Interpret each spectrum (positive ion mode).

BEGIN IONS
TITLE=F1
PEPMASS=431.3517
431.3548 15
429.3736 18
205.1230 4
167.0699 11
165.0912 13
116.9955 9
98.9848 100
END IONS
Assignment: Best ion formula, uncertain: C28H47O3+. This scan alone may not settle the call. Some main peaks are unassigned, so the spectrum may be mixed. Elutes at 8.3 min.

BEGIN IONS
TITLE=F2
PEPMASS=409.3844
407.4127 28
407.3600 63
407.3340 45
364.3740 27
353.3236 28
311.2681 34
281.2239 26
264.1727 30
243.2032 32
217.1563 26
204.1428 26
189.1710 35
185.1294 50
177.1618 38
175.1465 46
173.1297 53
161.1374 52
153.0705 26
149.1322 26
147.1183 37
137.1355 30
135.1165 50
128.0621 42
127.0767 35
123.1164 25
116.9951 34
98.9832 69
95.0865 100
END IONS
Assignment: Best ion formula, uncertain: C30H49+. This scan alone may not settle the call. Some main peaks are unassigned, so the spectrum may be mixed. Elutes at 8.3 min.

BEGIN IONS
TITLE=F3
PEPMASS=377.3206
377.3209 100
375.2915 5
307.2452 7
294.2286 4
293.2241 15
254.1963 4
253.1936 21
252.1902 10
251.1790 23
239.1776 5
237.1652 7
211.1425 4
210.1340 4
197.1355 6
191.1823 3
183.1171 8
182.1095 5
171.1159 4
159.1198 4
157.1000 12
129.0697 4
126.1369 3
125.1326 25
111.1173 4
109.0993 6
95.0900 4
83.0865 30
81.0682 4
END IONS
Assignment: Best ion formula, uncertain: C28H41+. This scan alone may not settle the call. Elutes at 8.3 min.

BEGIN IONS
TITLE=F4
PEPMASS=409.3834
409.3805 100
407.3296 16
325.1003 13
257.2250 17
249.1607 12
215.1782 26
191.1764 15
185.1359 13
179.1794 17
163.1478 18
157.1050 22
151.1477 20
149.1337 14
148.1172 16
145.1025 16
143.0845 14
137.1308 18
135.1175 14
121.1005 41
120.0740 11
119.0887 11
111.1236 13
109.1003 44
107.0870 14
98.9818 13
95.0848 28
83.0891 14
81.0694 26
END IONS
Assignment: Fragments with one fitting formula: 149.1337 C11H17+, 145.1025 C11H13+, 135.1175 C10H15+, 81.0694 C6H9+. Formula: undetermined. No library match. Elutes at 8.3 min.

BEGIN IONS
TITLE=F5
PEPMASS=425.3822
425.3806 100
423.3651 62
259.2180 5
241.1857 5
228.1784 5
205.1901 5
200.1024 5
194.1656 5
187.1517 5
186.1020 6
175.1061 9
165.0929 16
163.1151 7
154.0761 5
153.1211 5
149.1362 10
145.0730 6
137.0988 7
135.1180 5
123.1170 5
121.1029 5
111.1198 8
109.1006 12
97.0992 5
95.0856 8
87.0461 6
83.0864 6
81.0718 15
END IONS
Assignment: Fragments with one fitting formula: 135.1180 C10H15+, 123.1170 C9H15+, 95.0856 C7H11+, 83.0864 C6H11+. Formula: undetermined. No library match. Elutes at 8.3 min.

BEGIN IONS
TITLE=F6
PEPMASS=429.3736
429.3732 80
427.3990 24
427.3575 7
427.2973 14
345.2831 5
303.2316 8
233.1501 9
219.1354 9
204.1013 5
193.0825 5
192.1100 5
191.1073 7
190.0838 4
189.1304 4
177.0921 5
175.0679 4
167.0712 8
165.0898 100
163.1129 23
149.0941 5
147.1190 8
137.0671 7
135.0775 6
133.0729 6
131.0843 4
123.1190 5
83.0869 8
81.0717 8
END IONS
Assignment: Composition C29H49O2+; not identified further. This scan alone may not settle the call. Elutes at 8.3 min.

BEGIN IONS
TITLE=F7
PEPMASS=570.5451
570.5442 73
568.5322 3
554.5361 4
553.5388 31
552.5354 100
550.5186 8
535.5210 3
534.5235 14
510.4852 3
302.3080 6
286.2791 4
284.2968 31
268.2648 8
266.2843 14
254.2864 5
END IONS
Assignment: A weak lead: Cer 35:0;O3, C35H71NO4, [M+H]+. (p = 0.52). Elutes at 8.4 min.
Assigned peaks: 254.2864 = C17H36N+; 266.2843 = C18H36N+; 268.2648 = C17H34NO+; 284.2968 = C18H38NO+; 302.3080 = C18H40NO2+; 534.5235 = C35H68NO2+; 552.5354 = C35H70NO3+; 570.5442 = C35H72NO4+ (precursor)

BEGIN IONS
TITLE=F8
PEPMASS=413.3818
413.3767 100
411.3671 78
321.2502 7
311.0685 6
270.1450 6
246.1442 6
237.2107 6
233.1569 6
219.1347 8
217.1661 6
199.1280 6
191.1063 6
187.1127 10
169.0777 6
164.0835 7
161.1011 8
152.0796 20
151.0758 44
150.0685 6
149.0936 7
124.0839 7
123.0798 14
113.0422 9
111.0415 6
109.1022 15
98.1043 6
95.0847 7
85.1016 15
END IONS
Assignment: Fragments with one fitting formula: 109.1022 C8H13+, 85.1016 C6H13+. Formula: undetermined. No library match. Elutes at 8.4 min.

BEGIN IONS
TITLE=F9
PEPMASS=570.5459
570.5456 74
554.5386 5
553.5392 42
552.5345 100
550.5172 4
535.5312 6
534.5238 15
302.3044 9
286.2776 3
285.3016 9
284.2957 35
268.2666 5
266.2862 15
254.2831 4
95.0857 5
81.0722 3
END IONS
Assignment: A weak lead: Cer 35:0;O3, C35H71NO4, [M+H]+. (p = 0.52). Elutes at 8.4 min.
Assigned peaks: 95.0857 = C7H11+; 266.2862 = C18H36N+; 284.2957 = C18H38NO+; 302.3044 = C18H40NO2+; 534.5238 = C35H68NO2+; 552.5345 = C35H70NO3+; 570.5456 = C35H72NO4+ (precursor)

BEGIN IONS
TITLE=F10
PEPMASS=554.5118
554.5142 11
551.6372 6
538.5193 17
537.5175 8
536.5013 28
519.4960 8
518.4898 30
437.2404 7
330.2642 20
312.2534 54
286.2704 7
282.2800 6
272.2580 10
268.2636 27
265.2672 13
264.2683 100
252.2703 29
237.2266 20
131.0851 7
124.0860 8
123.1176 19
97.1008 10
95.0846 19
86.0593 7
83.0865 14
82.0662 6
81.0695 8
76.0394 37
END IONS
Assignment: A weak lead: Cer 34:1;O3, C34H67NO4, [M+H]+. (p = 0.58). Elutes at 8.4 min.
Assigned peaks: 76.0394 = C2H6NO2+; 81.0695 = C6H9+; 82.0662 = C5H8N+; 83.0865 = C6H11+; 86.0593 = C4H8NO+; 97.1008 = C7H13+; 123.1176 = C9H15+; 131.0851 = C10H11+; 252.2703 = C17H34N+; 264.2683 = C18H34N+; 268.2636 = C17H34NO+; 272.2580 = C16H34NO2+; 282.2800 = C18H36NO+; 312.2534 = C18H34NO3+; 330.2642 = C18H36NO4+; 554.5142 = C34H68NO4+ (precursor)

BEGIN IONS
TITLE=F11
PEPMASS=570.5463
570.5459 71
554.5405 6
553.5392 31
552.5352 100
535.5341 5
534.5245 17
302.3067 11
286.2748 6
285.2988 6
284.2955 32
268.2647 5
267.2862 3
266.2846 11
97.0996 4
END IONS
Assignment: A weak lead: Cer 35:0;O3, C35H71NO4, [M+H]+. (p = 0.52). Elutes at 8.4 min.
Assigned peaks: 266.2846 = C18H36N+; 268.2647 = C17H34NO+; 284.2955 = C18H38NO+; 286.2748 = C17H36NO2+; 302.3067 = C18H40NO2+; 534.5245 = C35H68NO2+; 552.5352 = C35H70NO3+; 570.5459 = C35H72NO4+ (precursor)

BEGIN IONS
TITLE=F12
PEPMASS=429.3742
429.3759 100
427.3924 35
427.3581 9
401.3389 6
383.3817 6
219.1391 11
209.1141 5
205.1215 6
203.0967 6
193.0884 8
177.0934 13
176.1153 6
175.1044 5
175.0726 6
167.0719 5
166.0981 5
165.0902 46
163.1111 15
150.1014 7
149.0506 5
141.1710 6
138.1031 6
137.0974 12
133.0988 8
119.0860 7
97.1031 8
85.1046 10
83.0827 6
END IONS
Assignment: Composition C29H49O2+; not identified further. This scan alone may not settle the call. Elutes at 8.4 min.

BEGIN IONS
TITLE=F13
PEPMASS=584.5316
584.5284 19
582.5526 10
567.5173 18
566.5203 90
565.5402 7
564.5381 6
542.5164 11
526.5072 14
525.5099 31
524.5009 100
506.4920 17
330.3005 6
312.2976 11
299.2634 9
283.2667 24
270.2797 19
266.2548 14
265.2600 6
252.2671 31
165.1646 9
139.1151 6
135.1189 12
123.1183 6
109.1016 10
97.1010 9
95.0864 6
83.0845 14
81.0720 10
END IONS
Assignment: Best ion formula, uncertain: C36H71O5+. What was isolated is the M+1 isotope of that ion. Elutes at 8.4 min.

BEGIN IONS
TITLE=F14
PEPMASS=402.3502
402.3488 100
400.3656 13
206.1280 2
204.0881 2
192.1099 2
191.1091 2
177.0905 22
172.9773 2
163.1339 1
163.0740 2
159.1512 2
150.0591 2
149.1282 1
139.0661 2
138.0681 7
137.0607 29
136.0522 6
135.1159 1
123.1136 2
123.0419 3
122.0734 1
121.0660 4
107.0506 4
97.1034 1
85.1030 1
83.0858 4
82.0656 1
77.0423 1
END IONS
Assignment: Fragments with one fitting formula: 121.0660 C8H9O+, 83.0858 C6H11+, 82.0656 C5H8N+. Formula: undetermined. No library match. Elutes at 8.4 min.

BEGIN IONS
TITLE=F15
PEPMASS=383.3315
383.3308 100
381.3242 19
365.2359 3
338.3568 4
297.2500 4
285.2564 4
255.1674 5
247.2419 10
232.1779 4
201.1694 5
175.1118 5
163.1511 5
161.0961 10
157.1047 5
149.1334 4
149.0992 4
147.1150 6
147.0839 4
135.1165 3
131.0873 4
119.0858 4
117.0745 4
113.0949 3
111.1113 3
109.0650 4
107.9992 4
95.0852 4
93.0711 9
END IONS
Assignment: Best ion formula, uncertain: C27H43O+. This scan alone may not settle the call. Elutes at 8.5 min.

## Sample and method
Organism or sample type: Homo sapiens
Instrument: maXis
Preparation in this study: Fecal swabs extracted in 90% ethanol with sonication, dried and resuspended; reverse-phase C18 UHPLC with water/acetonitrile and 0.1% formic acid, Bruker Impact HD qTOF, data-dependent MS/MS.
Extract: 90% ethanol
Material: feces (swab extract)
Project: AMG 500 09202016
Keywords: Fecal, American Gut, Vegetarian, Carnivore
